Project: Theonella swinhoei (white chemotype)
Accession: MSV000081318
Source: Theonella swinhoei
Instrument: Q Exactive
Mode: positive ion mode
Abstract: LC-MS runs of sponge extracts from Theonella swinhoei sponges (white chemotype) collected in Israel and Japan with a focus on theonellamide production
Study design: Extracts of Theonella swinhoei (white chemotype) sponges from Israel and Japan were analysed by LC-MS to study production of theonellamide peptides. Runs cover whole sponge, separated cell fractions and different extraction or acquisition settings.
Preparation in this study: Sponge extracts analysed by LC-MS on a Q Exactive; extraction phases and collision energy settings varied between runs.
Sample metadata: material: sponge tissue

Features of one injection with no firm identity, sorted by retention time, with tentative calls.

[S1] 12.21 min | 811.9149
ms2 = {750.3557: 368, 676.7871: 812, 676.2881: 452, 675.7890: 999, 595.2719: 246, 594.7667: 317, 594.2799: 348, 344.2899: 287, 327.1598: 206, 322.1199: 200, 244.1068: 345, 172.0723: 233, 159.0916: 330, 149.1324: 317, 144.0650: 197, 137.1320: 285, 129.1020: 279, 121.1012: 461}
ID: Small ions: 172.0723 C6H10N3O3+, 159.0916 C10H11N2+, 149.1324 C11H17+, 121.1012 C9H13+. Formula: undetermined. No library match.

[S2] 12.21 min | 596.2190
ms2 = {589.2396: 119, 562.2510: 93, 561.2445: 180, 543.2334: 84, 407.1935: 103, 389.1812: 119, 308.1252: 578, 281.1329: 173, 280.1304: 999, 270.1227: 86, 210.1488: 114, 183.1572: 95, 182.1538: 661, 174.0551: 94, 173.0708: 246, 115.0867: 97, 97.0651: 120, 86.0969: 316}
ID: Small ions: 115.0867 C5H11N2O+, 97.0651 C6H9O+, 86.0969 C5H12N+. Formula: undetermined. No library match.

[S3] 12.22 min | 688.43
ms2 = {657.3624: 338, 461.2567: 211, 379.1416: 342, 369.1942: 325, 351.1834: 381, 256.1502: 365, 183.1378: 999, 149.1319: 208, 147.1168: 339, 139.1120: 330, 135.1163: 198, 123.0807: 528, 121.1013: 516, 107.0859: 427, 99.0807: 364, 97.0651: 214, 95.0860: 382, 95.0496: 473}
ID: Small ions: 147.1168 C11H15+, 139.1120 C9H15O+, 123.0807 C8H11O+, 121.1013 C9H13+, 107.0859 C8H11+, 99.0807 C6H11O+, 97.0651 C6H9O+, 95.0860 C7H11+, 95.0496 C6H7O+. Formula: undetermined. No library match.

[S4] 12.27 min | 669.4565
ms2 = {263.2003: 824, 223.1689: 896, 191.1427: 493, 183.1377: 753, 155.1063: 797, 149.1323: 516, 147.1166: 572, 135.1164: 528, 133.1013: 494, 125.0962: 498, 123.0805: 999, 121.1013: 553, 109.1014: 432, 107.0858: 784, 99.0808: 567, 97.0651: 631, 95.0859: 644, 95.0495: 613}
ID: Small ions: 149.1323 C11H17+, 147.1166 C11H15+, 133.1013 C10H13+, 125.0962 C8H13O+, 123.0805 C8H11O+, 121.1013 C9H13+, 109.1014 C8H13+, 107.0858 C8H11+, 99.0808 C6H11O+, 97.0651 C6H9O+, 95.0859 C7H11+, 95.0495 C6H7O+. Formula: undetermined. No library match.

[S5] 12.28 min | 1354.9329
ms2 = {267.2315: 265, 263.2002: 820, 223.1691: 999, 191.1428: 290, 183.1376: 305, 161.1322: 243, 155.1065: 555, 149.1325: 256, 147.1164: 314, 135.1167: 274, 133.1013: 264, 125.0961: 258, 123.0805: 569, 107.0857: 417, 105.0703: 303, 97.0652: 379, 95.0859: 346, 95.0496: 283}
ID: Small ions: 149.1325 C11H17+, 135.1167 C10H15+, 133.1013 C10H13+, 125.0961 C8H13O+, 107.0857 C8H11+, 105.0703 C8H9+, 97.0652 C6H9O+, 95.0859 C7H11+, 95.0496 C6H7O+. Formula: undetermined. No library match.

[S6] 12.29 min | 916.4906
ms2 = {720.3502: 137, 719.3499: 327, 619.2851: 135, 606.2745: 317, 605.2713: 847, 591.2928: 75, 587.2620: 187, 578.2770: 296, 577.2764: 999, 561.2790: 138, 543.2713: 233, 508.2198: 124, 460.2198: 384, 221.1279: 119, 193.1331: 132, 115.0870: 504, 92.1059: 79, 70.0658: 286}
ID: Small ions: 115.0870 C5H11N2O+, 70.0658 C4H8N+. Formula: undetermined. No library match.

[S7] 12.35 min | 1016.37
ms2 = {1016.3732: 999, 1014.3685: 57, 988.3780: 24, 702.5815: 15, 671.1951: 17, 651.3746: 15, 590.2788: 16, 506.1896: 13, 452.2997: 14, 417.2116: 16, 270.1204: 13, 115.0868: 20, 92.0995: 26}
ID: Small ions: 115.0868 C5H11N2O+. Formula: undetermined. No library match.

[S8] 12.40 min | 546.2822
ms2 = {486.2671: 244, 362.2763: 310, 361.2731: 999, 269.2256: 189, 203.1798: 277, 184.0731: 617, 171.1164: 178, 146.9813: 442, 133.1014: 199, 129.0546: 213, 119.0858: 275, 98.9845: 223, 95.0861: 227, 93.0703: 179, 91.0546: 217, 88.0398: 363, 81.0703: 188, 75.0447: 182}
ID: Small ions: 133.1014 C10H13+, 119.0858 C9H11+, 95.0861 C7H11+, 93.0703 C7H9+, 91.0546 C7H7+, 88.0398 C3H6NO2+, 81.0703 C6H9+, 75.0447 C3H7O2+. Formula: undetermined. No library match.

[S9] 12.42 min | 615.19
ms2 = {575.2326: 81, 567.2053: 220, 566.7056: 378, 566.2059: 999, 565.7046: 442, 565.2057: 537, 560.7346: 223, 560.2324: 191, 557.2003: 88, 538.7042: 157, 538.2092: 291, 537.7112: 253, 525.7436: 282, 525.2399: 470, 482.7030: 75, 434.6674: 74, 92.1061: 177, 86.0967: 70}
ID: Small ions: 86.0967 C5H12N+. Formula: undetermined. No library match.

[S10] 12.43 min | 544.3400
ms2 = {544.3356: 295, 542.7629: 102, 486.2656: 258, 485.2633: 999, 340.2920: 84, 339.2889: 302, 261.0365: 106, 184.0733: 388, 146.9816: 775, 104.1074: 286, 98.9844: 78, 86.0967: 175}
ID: Small ions: 104.1074 C5H14NO+, 86.0967 C5H12N+. Formula: undetermined. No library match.

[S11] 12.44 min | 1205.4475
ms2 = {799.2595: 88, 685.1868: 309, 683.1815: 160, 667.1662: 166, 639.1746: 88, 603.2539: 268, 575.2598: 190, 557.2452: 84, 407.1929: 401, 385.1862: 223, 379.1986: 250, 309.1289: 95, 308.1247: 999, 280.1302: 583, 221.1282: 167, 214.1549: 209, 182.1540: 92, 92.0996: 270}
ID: Formula: undetermined. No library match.

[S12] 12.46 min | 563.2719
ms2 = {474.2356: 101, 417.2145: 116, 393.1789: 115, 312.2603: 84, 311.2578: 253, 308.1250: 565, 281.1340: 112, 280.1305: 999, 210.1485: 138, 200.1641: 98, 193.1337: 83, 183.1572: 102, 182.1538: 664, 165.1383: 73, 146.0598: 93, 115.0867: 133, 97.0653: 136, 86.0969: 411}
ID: Small ions: 115.0867 C5H11N2O+, 97.0653 C6H9O+, 86.0969 C5H12N+. Formula: undetermined. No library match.

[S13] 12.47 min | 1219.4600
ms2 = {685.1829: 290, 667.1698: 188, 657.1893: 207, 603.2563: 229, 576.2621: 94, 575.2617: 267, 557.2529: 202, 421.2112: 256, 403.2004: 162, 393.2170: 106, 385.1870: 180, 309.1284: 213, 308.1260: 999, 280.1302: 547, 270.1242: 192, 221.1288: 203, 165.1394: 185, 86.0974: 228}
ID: Small ions: 165.1394 C10H17N2+. Formula: undetermined. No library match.

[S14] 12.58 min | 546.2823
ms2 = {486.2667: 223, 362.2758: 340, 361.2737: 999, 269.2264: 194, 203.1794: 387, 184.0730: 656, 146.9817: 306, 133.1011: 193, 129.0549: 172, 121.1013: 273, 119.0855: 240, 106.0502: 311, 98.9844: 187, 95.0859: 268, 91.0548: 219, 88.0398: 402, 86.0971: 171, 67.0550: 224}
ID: Small ions: 133.1011 C10H13+, 129.0549 C6H9O3+, 121.1013 C9H13+, 119.0855 C9H11+, 106.0502 C3H8NO3+, 95.0859 C7H11+, 91.0548 C7H7+, 88.0398 C3H6NO2+, 86.0971 C5H12N+, 67.0550 C5H7+. Formula: undetermined. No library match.

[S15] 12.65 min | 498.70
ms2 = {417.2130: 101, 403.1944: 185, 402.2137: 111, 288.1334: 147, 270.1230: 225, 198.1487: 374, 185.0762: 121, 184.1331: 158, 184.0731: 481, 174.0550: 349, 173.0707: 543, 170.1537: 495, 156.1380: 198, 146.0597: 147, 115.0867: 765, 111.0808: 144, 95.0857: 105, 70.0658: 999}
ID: Small ions: 115.0867 C5H11N2O+, 111.0808 C7H11O+, 95.0857 C7H11+, 70.0658 C4H8N+. Formula: undetermined. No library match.
